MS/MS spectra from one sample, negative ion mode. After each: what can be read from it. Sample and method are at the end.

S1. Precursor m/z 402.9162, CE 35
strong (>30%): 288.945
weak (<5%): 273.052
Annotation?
Likely inorganic or metal-containing ion. A better scan would help confirm this. Confidence 0.78. RT = 9.3 min

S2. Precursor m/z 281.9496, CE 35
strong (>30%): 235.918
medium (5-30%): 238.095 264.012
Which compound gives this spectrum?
Likely inorganic or metal-containing ion. Confidence 0.65. RT = 9.1 min

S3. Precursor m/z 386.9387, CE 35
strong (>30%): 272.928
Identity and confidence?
Likely inorganic or metal-containing ion. A better scan would help confirm this. Confidence 0.78. RT = 9.3 min

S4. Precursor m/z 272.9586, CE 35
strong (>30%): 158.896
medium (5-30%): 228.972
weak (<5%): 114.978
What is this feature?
Likely inorganic or metal-containing ion. A better scan would help confirm this. Confidence 0.78. RT = 9.3 min

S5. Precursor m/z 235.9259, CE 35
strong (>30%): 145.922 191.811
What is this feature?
Likely inorganic or metal-containing ion. Confidence 0.80. The spectrum may be mixed. RT = 9.0 min

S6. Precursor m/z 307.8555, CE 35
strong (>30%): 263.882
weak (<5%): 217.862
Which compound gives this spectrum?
Likely inorganic or metal-containing ion. Confidence 0.65. RT = 9.0 min

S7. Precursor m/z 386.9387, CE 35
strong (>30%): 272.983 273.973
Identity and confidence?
Likely inorganic or metal-containing ion. A better scan would help confirm this. Confidence 0.78. RT = 9.3 min

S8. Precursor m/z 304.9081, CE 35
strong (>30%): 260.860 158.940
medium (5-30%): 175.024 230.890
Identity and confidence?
Likely inorganic or metal-containing ion. Confidence 0.65. RT = 9.2 min

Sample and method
Listed for the study as a whole: Petroselinum crispum, blank sample
Acquired on: LTQ-FT (Thermo Fisher Scientific)
Sample: organism: Petroselinum crispum; treatment: cultivation shelf grown, 15N labeled; cultivar: Paramount
Dataset: LC-MS analysis of parsley
Accession: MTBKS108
